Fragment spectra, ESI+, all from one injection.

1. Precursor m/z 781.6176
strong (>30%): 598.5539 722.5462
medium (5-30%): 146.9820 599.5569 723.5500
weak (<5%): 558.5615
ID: C43H87N2NaO6P+; most likely C43H87N2O6P as [M+Na]+. No structure assigned. Likely class: Sphingolipids. Retention time: 22.0 min.
Peak formulas, by exact mass: 146.9820 C2H5NaO4P+; 722.5462 C40H78NNaO6P+ (loss of C3H9N)

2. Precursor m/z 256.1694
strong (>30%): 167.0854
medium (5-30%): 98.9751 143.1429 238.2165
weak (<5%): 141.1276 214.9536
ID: Best ion formula, uncertain: C17H22NO+. Likely class: Benzene and substituted derivatives. Retention time: 3.5 min.
Peak formulas, by exact mass: 141.1276 C9H17O+; 167.0854 C13H11+ (loss of C4H11NO)

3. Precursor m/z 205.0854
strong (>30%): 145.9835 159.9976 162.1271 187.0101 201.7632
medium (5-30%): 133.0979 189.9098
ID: Best ion formula, uncertain: C12H13O3+. This scan alone may not settle the call. Retention time: 25.7 min.

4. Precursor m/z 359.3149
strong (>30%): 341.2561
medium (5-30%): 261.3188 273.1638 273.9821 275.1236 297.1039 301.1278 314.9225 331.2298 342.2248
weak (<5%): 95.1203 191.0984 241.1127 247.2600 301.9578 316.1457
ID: Best ion formula, uncertain: C21H43O4+. This scan alone may not settle the call. Much of the strong signal is not assigned to this ion. Retention time: 11.8 min.

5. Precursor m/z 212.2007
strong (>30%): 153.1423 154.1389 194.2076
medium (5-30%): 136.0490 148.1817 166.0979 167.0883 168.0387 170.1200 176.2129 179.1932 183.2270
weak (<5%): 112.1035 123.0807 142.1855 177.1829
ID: Best ion formula, uncertain: C13H26NO+. This scan alone may not settle the call. Much of the strong signal is not assigned to this ion. Retention time: 12.5 min.

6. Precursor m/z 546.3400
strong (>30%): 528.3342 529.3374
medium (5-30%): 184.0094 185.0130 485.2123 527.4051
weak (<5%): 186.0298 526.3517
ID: Candidate ion formulas, none certain: C31H48NO7+, score 0.35. Retention time: 6.8 min.

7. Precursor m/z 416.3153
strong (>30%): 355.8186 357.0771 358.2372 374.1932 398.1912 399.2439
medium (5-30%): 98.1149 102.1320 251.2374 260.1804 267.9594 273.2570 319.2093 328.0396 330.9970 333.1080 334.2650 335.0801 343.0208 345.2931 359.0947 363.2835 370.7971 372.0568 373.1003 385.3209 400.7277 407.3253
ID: Best ion formula, uncertain: C26H42NO3+. This scan alone may not settle the call. Much of the strong signal is not assigned to this ion. Retention time: 3.2 min.

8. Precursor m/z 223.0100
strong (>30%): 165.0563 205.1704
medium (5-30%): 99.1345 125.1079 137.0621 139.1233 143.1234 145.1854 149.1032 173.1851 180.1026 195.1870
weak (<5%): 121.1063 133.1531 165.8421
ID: Not annotated. Retention time: 0.3 min.

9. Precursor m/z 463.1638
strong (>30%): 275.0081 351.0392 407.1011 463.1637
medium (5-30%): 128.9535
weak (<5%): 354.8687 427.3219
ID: Candidate ion formulas, none certain: C29H23N2O4+, score 0.43; C17H33N2NaO7PS+, score 0.09. Retention time: 4.5 min.

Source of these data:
Sample origin: Homo sapiens
Mass spectrometer: LTQ Velos ETD
Study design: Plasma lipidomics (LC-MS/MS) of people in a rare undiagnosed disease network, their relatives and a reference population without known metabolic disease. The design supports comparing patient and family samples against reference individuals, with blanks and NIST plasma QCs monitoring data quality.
Material: blood plasma
Clinical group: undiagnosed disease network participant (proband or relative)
Method: LC-MS/MS lipidomics positive mode
Project: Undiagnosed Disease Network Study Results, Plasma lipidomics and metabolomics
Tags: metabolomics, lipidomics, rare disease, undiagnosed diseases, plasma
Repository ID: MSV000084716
